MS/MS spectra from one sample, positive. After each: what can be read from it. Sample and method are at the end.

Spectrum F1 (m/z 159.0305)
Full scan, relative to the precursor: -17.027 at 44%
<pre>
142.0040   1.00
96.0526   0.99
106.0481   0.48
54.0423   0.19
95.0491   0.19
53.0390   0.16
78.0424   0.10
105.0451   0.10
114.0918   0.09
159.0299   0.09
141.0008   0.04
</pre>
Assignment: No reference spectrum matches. No formula scored well. Losses from the precursor: NH3 to 142.0040. Fragments with one fitting formula: 95.0491 C6H7O+, 53.0390 C4H5+. Retention 0.1 min. Energy setting: 30.

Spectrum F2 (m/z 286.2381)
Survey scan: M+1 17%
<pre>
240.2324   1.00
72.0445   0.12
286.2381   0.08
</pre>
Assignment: Likely formula C16H31NO3 ([M+H]+, ion C16H32NO3+). Estimated probability 0.89. Retention 0.9 min. Energy setting: 30.
Assigned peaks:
72.0445 = C3H6NO+
240.2324 = C15H30NO+
286.2381 = C16H32NO3+ precursor
Structure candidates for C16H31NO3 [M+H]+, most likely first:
CCCCCCCCCCCN1CC(O)CC1C(=O)O: 0.42
5-oxo-5-(undecylamino)pentanoic acid, CCCCCCCCCCCNC(=O)CCCC(=O)O: 0.05
14-(dimethylamino)-14-oxotetradecanoic acid, CN(C)C(=O)CCCCCCCCCCCCC(=O)O: 0.05
something else: 0.48

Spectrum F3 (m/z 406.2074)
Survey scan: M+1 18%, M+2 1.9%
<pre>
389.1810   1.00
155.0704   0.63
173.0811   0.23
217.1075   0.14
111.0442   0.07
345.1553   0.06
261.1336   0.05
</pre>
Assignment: [M+NH4]+ of C18H28O9; best candidate, uncertain: 1,4,7,14,17-pentaoxacyclotricosane-8,13,18,23-tetrone, O=C1CCCCC(=O)OCCOC(=O)CCCCC(=O)OCCOCCO1. Likely class: Carboxylic acids and derivatives. Estimated probability 0.64. Retention 1.0 min. Energy setting: 30.
Assigned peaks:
111.0442 = C6H7O2+
155.0704 = C8H11O3+
173.0811 = C8H13O4+
217.1075 = C10H17O5+
261.1336 = C12H21O6+
345.1553 = C16H25O8+
389.1810 = C18H29O9+
Structure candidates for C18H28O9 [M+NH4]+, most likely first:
1,4,7,14,17-pentaoxacyclotricosane-8,13,18,23-tetrone, O=C1CCCCC(=O)OCCOC(=O)CCCCC(=O)OCCOCCO1: 0.64
something else: 0.36

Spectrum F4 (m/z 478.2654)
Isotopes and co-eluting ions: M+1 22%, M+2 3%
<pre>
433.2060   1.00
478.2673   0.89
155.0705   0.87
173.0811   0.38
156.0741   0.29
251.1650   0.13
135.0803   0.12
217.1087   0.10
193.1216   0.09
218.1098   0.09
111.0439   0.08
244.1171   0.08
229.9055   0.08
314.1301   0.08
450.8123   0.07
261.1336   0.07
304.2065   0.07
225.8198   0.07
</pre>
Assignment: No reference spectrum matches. No formula scored well. Fragments with one fitting formula: 173.0811 C8H13O4+, 155.0705 C8H11O3+, 135.0803 C9H11O+, 111.0439 C6H7O2+. Retention 1.0 min. Energy setting: 30.

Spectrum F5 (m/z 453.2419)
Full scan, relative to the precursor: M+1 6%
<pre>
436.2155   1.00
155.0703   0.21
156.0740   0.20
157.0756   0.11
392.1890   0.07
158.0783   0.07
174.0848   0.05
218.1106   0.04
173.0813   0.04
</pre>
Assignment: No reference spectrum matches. No formula scored well. Losses from the precursor: NH3 to 436.2155. Fragments with one fitting formula: 155.0703 C8H11O3+. Retention 1.0 min. Energy setting: 30.

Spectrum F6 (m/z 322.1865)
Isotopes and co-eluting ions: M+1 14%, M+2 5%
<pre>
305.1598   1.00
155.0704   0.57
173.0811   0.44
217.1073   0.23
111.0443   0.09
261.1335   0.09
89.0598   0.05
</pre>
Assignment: [M+NH4]+ of C14H24O7; best candidate, uncertain: 1,4,7,10,13-pentaoxacyclononadecane-14,19-dione, O=C1CCCCC(=O)OCCOCCOCCOCCO1. Estimated probability 0.53. Retention 1.0 min. Energy setting: 30.
Assigned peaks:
89.0598 = C4H9O2+
111.0443 = C6H7O2+
155.0704 = C8H11O3+
173.0811 = C8H13O4+
217.1073 = C10H17O5+
261.1335 = C12H21O6+
305.1598 = C14H25O7+
Structure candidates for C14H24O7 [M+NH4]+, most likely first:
1,4,7,10,13-pentaoxacyclononadecane-14,19-dione, O=C1CCCCC(=O)OCCOCCOCCOCCO1: 0.53
something else: 0.47

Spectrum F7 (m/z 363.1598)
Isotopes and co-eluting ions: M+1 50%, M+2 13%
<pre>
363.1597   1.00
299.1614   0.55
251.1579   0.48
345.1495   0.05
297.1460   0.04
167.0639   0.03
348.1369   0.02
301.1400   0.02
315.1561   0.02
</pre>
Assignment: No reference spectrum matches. No formula scored well. Retention 1.1 min. Energy setting: 30.

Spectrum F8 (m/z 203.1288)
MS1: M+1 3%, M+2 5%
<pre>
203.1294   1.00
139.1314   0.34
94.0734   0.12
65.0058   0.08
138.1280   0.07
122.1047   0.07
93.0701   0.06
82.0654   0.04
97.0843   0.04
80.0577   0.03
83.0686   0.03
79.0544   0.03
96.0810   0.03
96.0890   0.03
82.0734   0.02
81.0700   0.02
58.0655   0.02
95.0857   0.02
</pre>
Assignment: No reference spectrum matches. No formula scored well. Fragments with one fitting formula: 138.1280 C9H16N+, 96.0810 C6H10N+, 95.0857 C7H11+, 82.0654 C5H8N+, 81.0700 C6H9+, 58.0655 C3H8N+. Retention 1.1 min. Energy setting: 30.

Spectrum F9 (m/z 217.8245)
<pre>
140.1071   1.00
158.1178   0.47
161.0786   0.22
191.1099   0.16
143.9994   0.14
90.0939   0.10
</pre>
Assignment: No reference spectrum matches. No formula scored well. Retention 1.3 min. Energy setting: 30.

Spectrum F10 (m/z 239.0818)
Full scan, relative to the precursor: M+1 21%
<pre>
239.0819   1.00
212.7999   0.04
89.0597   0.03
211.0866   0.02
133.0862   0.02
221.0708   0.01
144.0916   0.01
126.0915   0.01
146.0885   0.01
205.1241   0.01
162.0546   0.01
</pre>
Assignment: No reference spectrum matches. No formula scored well. Losses from the precursor: H2O to 221.0708, CO to 211.0866. Retention 1.3 min. Energy setting: 30.

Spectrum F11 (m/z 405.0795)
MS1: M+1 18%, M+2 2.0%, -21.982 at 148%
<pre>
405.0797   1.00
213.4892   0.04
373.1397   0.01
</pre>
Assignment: The ion is C17H18NaO10+. This ion alone may not settle the call. Retention 1.3 min. Energy setting: 30.

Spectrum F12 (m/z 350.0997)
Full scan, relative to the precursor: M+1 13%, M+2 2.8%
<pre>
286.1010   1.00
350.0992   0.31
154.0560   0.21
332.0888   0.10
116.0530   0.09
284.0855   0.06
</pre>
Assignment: Likely formula C16H19N3O2S2 ([M+H]+, ion C16H20N3O2S2+). Estimated probability 0.88. Retention 1.4 min. Energy setting: 30.
Assigned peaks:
116.0530 = C5H10NS+
154.0560 = C7H10N2S+•
284.0855 = C15H14N3OS+
286.1010 = C15H16N3OS+
332.0888 = C16H18N3OS2+
350.0992 = C16H20N3O2S2+ precursor

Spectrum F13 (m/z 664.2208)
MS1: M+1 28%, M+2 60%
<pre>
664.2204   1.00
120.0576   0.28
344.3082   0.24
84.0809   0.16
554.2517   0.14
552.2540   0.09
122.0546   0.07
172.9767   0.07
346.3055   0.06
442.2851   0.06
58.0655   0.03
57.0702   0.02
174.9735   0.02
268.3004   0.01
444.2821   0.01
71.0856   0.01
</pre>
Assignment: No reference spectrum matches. No formula scored well. Fragments with one fitting formula: 84.0809 C5H10N+, 58.0655 C3H8N+, 57.0702 C4H9+. Retention 1.4 min. Energy setting: 30.

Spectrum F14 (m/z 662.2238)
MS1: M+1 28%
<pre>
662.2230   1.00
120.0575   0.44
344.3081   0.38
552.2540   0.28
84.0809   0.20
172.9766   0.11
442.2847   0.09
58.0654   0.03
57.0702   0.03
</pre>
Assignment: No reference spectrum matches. No formula scored well. Fragments with one fitting formula: 84.0809 C5H10N+, 58.0654 C3H8N+, 57.0702 C4H9+. Retention 1.4 min. Energy setting: 30.

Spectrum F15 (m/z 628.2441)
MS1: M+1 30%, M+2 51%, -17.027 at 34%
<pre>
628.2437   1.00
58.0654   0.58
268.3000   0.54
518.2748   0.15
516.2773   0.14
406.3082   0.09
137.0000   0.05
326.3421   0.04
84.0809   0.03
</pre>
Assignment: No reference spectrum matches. No formula scored well. Fragments with one fitting formula: 84.0809 C5H10N+, 58.0654 C3H8N+. Retention 1.4 min. Energy setting: 30.

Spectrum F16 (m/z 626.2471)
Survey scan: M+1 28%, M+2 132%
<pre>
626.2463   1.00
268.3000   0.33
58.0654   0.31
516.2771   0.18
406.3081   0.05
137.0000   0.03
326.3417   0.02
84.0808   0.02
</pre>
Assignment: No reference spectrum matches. No formula scored well. Fragments with one fitting formula: 84.0808 C5H10N+, 58.0654 C3H8N+. Retention 1.4 min. Energy setting: 30.

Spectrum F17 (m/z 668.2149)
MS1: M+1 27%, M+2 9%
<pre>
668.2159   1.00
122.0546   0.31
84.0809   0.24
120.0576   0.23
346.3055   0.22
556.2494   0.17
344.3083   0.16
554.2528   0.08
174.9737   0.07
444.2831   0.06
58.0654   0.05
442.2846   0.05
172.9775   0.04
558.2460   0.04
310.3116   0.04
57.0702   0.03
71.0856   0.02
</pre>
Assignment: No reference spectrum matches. No formula scored well. Fragments with one fitting formula: 84.0809 C5H10N+, 71.0856 C5H11+, 58.0654 C3H8N+, 57.0702 C4H9+. Retention 1.4 min. Energy setting: 30.

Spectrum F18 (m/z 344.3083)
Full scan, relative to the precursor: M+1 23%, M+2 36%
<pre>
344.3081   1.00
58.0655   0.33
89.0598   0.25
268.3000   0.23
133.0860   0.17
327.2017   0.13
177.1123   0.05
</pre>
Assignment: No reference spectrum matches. No formula scored well. Fragments with one fitting formula: 133.0860 C6H13O3+, 89.0598 C4H9O2+, 58.0655 C3H8N+. Retention 1.5 min. Energy setting: 30.

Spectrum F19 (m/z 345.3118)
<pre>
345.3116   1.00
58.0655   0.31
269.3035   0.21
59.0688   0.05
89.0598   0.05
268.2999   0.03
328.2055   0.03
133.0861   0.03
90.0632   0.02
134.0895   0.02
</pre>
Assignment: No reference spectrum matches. No formula scored well. Fragments with one fitting formula: 133.0861 C6H13O3+, 89.0598 C4H9O2+, 58.0655 C3H8N+. Retention 1.5 min. Energy setting: 30.

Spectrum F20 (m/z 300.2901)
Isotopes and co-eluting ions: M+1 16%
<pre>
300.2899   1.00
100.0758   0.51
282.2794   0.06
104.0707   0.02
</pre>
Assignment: Probably SPB 18:1;O2, C18H37NO2, as [M+H]+. Estimated probability 0.86. Retention 1.5 min. Energy setting: 30.
Assigned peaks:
100.0758 = C5H10NO+
104.0707 = C4H10NO2+
282.2794 = C18H36NO+
300.2899 = C18H38NO2+ precursor

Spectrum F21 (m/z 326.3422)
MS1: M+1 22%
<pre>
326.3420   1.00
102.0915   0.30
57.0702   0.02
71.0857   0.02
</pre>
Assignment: Tentatively 4-hexadecyl-4-methylmorpholin-4-ium, CCCCCCCCCCCCCCCC[N+]1(C)CCOCC1 or a related isomer (C21H44NO, [M]+). Estimated probability 0.65. Retention 1.5 min. Energy setting: 30.
Assigned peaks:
57.0702 = C4H9+
71.0857 = C5H11+
102.0915 = C5H12NO+
326.3420 = C21H44NO+ precursor
Structure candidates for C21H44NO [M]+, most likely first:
4-hexadecyl-4-methylmorpholin-4-ium, CCCCCCCCCCCCCCCC[N+]1(C)CCOCC1: 0.65
something else: 0.35

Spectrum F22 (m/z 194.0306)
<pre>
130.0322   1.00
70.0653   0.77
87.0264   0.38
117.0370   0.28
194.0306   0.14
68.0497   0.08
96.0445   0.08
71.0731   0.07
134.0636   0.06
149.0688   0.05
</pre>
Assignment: Ion formula probably C6H12NO2S2+. Estimated probability 0.57. Retention 1.5 min. Energy setting: 30.
Assigned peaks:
68.0497 = C4H6N+
70.0653 = C4H8N+
87.0264 = C4H7S+
96.0445 = C5H6NO+
117.0370 = C5H9OS+
130.0322 = C5H8NOS+
134.0636 = C5H12NOS+
194.0306 = C6H12NO2S2+ precursor
Structure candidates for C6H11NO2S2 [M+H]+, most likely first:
C[S+]([O-])C=CCCNC(=O)S (in silico): 0.14
something else: 0.86

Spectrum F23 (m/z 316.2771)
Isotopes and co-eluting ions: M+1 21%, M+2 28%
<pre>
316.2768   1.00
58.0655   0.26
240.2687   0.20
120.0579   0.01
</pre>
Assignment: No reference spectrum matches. Formula candidates: C19H39ClN+, score 0.23. Fragments with one fitting formula: 58.0655 C3H8N+. Retention 1.5 min. Energy setting: 30.

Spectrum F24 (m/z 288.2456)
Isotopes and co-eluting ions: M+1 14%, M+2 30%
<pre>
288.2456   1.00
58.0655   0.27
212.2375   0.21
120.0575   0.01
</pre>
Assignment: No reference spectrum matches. Formula candidates: C17H35ClN+, score 0.32. Fragments with one fitting formula: 58.0655 C3H8N+. Retention 1.6 min. Energy setting: 30.

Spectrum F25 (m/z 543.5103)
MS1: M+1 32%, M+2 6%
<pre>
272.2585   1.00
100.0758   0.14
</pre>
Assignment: Ion formula probably C32H67N2O4+. Estimated probability 0.67. Retention 1.6 min. Energy setting: 30.
Assigned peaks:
100.0758 = C5H10NO+
272.2585 = C16H34NO2+

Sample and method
Sample origin: Arabidopsis thaliana
Acquired on: Thermo Q Exactive HF hybrid Orbitrap
Sample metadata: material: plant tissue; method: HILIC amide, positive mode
Study: Arabidopsis Nit1 knockout metabolomics
